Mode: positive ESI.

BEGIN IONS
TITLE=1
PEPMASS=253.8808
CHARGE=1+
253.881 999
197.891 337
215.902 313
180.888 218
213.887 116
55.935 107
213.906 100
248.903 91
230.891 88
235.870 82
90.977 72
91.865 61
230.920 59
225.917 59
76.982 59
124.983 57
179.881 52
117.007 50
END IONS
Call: Reads as inorganic or metal-containing ion. (p = 0.80). Observed at 10.4 min.

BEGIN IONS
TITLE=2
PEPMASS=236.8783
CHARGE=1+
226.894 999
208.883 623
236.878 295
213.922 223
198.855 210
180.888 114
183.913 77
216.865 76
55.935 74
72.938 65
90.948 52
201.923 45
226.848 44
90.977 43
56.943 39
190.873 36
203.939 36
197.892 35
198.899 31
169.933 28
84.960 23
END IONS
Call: Reads as inorganic or metal-containing ion. (p = 0.80). Observed at 10.4 min.

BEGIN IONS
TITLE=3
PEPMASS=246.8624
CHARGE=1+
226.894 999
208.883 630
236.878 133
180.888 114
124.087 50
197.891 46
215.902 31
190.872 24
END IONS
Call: Reads as inorganic or metal-containing ion. (p = 0.80). Observed at 10.4 min.

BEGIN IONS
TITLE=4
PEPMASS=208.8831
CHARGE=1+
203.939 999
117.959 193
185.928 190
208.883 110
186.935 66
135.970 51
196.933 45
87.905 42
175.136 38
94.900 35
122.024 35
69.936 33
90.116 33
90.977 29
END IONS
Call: Reads as inorganic or metal-containing ion. (p = 0.80). Observed at 10.4 min.

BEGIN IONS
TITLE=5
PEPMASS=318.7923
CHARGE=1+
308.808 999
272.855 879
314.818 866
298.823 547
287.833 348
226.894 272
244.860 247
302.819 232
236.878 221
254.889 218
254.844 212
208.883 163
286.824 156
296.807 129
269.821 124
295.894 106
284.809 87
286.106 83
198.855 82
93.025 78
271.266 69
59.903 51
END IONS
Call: Reads as inorganic or metal-containing ion. (p = 0.80). Observed at 10.5 min.

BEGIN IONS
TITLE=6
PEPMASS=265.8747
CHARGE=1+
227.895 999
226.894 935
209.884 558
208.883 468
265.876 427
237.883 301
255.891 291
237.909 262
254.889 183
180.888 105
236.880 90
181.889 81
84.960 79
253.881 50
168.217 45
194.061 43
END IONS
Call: Reads as inorganic or metal-containing ion. (p = 0.80). Observed at 10.5 min.

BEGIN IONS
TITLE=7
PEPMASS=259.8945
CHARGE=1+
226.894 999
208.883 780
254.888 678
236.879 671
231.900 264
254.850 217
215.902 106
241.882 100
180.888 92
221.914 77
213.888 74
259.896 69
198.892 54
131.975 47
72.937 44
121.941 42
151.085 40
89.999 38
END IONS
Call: Reads as inorganic or metal-containing ion. (p = 0.80). Observed at 10.6 min.

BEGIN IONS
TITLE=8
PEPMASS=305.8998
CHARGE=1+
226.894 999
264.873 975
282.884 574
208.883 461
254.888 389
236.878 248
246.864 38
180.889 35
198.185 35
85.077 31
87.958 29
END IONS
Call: Reads as inorganic or metal-containing ion. (p = 0.80). Observed at 10.6 min.

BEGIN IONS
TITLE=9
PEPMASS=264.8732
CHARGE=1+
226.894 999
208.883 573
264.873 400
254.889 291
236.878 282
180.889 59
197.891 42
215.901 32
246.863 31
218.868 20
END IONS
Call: Reads as inorganic or metal-containing ion. (p = 0.80). Observed at 10.7 min.

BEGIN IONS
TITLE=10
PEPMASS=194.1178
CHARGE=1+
194.118 999 C11H16NO2+ precursor
135.044 464 C8H7O2+ loss of C3H9N
58.066 133 C3H8N+
188.925 29
107.049 21 C7H7O+ loss of C4H9NO
55.045 13
65.993 12
END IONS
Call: [M]+ of C11H16NO2; best candidate, uncertain: (4-carboxyphenyl)methyl-trimethylazanium, C[N+](C)(C)Cc1ccc(C(=O)O)cc1. (p = 0.58). Observed at 11.0 min.
Structure candidates for C11H16NO2 [M]+, most likely first: 0.58 (4-carboxyphenyl)methyl-trimethylazanium, C[N+](C)(C)Cc1ccc(C(=O)O)cc1; 0.06 (3-carboxyphenyl)methyl-trimethylazanium, C[N+](C)(C)Cc1cccc(C(=O)O)c1; 0.36 something else

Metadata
Species: Homo sapiens
Mass spectrometer: Q Exactive
Clinical group: rheumatoid arthritis
Time: 14 days after diet start
Treatment: Rox diet
Material: blood serum
Data set: Pilot Data - Human Rheumatoid arthritis
Tags: blood serum, blood plasma, fecal, human, metabolomics
